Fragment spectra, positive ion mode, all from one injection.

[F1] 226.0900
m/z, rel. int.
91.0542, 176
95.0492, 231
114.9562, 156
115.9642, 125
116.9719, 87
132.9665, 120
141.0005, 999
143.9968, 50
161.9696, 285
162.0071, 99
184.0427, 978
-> Ion formula probably C11H16NO2S+. The call may need more than this one scan. (p = 0.84). Elutes at 9.7 min.
Candidates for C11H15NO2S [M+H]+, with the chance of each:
  N-pent-4-en-2-ylbenzenesulfonamide, C=CCC(C)NS(=O)(=O)c1ccccc1 (0.14)
  not listed (0.86)

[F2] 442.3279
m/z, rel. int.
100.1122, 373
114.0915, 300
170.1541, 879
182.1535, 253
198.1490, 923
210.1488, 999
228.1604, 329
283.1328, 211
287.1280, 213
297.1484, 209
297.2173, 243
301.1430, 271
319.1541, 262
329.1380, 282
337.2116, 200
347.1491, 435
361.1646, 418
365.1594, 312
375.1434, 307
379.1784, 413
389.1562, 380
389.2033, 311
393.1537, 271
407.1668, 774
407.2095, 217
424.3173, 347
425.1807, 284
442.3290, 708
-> Ion C23H44N3O5+, likely [M+H]+ of C23H43N3O5; structure open. Some main peaks are unassigned, so the spectrum may be mixed. Elutes at 6.4 min.

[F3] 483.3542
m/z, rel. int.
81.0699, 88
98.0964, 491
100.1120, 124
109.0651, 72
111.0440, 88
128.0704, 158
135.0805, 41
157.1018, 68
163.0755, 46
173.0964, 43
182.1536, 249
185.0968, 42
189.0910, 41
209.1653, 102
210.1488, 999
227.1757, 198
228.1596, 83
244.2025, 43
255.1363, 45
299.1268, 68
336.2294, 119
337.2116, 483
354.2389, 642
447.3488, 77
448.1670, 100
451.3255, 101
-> Ion C25H47N4O5+, likely [M+H]+ of C25H46N4O5; structure open. (p = 0.86). Elutes at 5.4 min.

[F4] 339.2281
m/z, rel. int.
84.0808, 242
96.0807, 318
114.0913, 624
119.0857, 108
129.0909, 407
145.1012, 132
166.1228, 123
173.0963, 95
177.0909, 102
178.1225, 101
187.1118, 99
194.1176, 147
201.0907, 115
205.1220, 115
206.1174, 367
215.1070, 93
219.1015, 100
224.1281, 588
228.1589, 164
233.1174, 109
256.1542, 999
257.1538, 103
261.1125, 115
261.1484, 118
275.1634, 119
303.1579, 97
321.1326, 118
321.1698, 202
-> Ion C18H31N2O4+, likely [M+H]+ of C18H30N2O4; structure open. (p = 0.84). Elutes at 7.1 min.

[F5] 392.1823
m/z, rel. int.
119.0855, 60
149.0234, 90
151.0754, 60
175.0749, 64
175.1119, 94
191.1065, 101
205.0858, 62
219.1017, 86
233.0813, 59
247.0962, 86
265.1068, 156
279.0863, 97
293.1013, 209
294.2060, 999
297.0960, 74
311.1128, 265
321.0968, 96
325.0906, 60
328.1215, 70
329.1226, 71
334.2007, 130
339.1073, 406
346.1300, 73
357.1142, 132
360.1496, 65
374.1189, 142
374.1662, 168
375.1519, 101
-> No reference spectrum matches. No formula scored well. Losses from the precursor: H3PO4 to 294.2060. Low-mass fragments fit 119.0855 C9H11+. Elutes at 3.9 min.

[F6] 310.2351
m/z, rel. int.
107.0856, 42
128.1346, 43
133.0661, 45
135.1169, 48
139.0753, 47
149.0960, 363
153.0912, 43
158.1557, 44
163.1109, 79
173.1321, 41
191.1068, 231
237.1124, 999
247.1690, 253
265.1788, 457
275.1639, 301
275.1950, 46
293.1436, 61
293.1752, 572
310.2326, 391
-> Ion formula probably C16H33NNaO3+. This ion alone may not settle the call. Some main peaks are unassigned, so the spectrum may be mixed. Elutes at 9.8 min.

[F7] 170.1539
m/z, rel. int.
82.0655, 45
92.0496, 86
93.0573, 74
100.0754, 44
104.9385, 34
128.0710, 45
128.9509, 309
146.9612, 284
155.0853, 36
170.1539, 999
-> Ion formula probably C10H20NO+. A better scan would help confirm this. Elutes at 5.8 min.

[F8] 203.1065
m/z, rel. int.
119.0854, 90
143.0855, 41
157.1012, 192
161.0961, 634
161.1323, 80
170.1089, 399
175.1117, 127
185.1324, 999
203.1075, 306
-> Composition C13H15O2+; not identified further. Elutes at 10.4 min.

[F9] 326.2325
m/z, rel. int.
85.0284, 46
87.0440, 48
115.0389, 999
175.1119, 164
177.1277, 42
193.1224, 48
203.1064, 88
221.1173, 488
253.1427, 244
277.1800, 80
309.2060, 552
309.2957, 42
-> Ion formula probably C18H32NO4+. (p = 0.82). Elutes at 10.3 min.

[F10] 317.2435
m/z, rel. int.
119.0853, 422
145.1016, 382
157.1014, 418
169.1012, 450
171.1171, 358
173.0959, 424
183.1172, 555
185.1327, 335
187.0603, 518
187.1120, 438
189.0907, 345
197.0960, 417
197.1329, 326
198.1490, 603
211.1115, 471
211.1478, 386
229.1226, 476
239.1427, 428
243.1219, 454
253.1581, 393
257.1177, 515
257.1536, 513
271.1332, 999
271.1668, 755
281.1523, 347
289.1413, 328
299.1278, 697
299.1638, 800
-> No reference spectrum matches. No formula scored well. Elutes at 6.2 min.

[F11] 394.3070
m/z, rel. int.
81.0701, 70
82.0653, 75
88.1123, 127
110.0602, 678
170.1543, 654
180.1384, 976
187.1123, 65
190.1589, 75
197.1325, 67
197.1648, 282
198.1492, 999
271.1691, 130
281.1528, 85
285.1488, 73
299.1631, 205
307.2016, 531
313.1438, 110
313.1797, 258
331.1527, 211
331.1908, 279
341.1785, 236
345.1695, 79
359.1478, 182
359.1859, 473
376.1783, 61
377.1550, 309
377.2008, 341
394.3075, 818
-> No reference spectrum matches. Tentative formulas, best first: C22H40N3O3+ (47% of fragment height); C20H45NO4P+ (36% of fragment height). Top candidate: [M+H]+ of C22H39N3O3. Low-mass fragments fit 170.1543 C10H20NO+, 110.0602 C6H8NO+, 88.1123 C5H14N+, 82.0653 C5H8N+, 81.0701 C6H9+. Elutes at 7.8 min.

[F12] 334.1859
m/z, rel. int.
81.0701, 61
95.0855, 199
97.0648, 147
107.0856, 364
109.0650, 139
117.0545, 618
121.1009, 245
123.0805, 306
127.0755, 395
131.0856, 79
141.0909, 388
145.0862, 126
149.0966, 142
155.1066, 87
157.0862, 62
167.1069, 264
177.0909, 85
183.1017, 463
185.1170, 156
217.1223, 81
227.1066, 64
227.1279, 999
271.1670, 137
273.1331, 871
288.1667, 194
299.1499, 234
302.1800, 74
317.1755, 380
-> Ion formula probably C15H28NO7+. (p = 0.58). Elutes at 8.0 min.

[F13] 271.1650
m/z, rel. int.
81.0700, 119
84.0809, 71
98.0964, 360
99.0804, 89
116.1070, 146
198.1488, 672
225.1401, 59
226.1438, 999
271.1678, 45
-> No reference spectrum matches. Tentative formulas, best first: C13H23N2O4+ (93% of fragment height). Top candidate: [M+H]+ of C13H22N2O4. Assuming C13H23N2O4+: fragments: 226.1438 C12H20NO3+, 198.1488 C11H20NO2+, 116.1070 C6H14NO+, 98.0964 C6H12N+. Losses from the precursor: CH3NO to 226.1438. Elutes at 5.2 min.

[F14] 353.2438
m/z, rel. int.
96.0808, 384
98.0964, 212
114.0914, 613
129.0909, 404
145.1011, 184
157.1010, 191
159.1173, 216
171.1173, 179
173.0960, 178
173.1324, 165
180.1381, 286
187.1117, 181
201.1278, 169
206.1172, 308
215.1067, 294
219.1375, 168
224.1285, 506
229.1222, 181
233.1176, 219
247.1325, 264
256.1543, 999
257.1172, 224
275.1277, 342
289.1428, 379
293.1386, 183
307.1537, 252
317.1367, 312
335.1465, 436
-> Fragment formulas: 256.1543 C13H22NO4+, 224.1285 C12H18NO3+, 129.0909 C7H13O2+, 114.0914 C6H12NO+. Ion formula probably C19H33N2O4+. (p = 0.59). Elutes at 6.6 min.

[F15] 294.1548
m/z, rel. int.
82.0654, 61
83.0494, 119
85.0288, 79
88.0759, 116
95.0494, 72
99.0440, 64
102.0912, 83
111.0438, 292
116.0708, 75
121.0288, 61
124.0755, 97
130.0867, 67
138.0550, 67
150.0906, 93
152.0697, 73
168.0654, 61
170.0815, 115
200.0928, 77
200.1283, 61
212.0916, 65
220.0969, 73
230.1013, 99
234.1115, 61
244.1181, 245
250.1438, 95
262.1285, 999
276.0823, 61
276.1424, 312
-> Ion C12H24NO7+, likely [M+H]+ of C12H23NO7; structure open. A better scan would help confirm this. (p = 0.71). Elutes at 0.7 min.
Candidates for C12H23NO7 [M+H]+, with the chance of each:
  CC(C)CC(NC(C=O)C(O)C(O)C(O)CO)C(=O)O (0.06)
  COC1OC(C)C(NC(=O)C(O)CCO)C(O)C1OC (0.05)
  not listed (0.89)

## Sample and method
Source given for the study: environmental samples
Instrument: Q Exactive
Study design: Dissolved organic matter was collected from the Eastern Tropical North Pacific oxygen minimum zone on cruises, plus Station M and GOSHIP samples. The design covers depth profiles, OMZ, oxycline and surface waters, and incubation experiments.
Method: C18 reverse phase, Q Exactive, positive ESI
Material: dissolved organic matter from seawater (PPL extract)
Extract: solid phase extraction (PPL), methanol
Title: Lab ETNP 2017 and 2018
